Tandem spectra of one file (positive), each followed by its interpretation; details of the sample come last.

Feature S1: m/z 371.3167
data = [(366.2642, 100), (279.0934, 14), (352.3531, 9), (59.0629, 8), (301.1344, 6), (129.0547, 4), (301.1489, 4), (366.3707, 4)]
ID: Ion formula probably C22H43O4+. Some main peaks are unassigned, so the spectrum may be mixed. It comes off at 9.6 min.

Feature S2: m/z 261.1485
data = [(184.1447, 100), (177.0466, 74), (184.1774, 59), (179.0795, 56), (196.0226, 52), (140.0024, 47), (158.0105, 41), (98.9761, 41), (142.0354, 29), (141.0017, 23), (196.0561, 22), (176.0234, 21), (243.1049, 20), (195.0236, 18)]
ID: Ion formula probably C16H21O3+. A better scan would help confirm this. Some main peaks are unassigned, so the spectrum may be mixed. It comes off at 9.7 min.

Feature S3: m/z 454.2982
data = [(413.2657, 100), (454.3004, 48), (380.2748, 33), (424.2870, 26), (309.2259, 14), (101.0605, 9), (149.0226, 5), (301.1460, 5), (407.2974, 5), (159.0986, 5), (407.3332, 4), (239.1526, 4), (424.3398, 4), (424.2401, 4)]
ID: Precursor loses CH2O to 424.2870. By mass alone: 101.0605 C5H9O2+. It comes off at 9.7 min.

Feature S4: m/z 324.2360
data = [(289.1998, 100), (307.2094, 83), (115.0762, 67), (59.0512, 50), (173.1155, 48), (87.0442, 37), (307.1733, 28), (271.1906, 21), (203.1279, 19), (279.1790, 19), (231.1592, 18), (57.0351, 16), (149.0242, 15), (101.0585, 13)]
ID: Precursor loses NH3 to 307.2094, H2O + NH3 to 289.1998, C2H7N to 279.1790. By mass alone: 87.0442 C4H7O2+. It comes off at 9.8 min.

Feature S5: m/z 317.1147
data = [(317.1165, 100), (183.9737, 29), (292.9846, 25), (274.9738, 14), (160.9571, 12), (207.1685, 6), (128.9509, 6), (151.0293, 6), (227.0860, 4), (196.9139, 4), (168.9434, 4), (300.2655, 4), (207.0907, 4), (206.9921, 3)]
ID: Not annotated. It comes off at 9.9 min.

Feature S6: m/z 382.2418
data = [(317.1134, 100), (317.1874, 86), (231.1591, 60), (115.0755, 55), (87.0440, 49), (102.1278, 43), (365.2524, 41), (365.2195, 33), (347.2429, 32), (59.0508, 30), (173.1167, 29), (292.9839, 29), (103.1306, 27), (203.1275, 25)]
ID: By mass alone: 115.0755 C6H11O2+, 102.1278 C6H16N+, 87.0440 C4H7O2+. It comes off at 9.9 min.

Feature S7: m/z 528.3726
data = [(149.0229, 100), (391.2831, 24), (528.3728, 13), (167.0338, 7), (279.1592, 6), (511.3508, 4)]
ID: Tentative formulas, best first: C29H54NO5S+, score 0.27. It comes off at 9.9 min.

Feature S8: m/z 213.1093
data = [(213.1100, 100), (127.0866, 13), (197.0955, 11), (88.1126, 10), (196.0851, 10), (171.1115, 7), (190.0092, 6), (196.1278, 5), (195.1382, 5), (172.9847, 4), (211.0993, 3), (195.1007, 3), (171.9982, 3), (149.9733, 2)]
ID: Unknown. It comes off at 10.3 min.

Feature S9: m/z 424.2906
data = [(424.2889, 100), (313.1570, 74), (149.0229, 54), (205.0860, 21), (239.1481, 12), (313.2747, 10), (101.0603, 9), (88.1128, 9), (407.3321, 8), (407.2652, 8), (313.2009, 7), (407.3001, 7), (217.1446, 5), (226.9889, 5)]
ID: Precursor loses NH3 to 407.2652. By mass alone: 101.0603 C5H9O2+, 88.1128 C5H14N+. It comes off at 10.7 min.

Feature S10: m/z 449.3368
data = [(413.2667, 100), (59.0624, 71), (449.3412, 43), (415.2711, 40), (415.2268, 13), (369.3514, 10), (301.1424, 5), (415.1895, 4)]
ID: Ion formula probably C29H46NaO2+. Possibly formed in the source. Some main peaks are unassigned, so the spectrum may be mixed. It comes off at 11.0 min.

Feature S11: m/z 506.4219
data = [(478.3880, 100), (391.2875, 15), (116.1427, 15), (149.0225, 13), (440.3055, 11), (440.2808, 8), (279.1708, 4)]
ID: Tentative formulas, best first: C31H56NO4+, score 0.56. Under C31H56NO4+: assigned ions: 478.3880 C29H52NO4+, 149.0225 C8H5O3+, 116.1427 C7H18N+. It comes off at 11.1 min.

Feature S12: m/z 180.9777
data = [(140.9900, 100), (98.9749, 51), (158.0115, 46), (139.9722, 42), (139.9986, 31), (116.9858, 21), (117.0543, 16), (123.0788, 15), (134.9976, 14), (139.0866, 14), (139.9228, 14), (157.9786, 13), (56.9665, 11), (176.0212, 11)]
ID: Unassigned. It comes off at 11.4 min.

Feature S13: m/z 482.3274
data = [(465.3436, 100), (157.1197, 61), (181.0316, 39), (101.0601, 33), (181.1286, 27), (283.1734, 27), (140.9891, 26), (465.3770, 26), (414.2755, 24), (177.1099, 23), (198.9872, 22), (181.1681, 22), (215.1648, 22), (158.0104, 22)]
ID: By mass alone: 101.0601 C5H9O2+. It comes off at 11.4 min.

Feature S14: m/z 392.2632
data = [(149.0230, 100, "C8H5O3+"), (150.0260, 50), (167.0334, 15, "C8H7O4+"), (280.1622, 8), (168.0366, 8), (279.1590, 4), (71.0870, 3)]
ID: Ion formula probably C19H38NO7+. The call may need more than this one scan. It comes off at 11.6 min.

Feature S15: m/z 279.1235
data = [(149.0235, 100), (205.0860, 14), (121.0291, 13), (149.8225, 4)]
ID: Tentative formulas, best first: C15H19O5+, score 0.56. If right, neutral C15H18O5, [M+H]+. Under C15H19O5+: assigned ions: 205.0860 C12H13O3+, 149.0235 C8H5O3+, 121.0291 C7H5O2+. It comes off at 11.7 min.

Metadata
Sample origin: Mus musculus
Run type: standard
Method: QTOF positive mode
Material: lipid standards
Project: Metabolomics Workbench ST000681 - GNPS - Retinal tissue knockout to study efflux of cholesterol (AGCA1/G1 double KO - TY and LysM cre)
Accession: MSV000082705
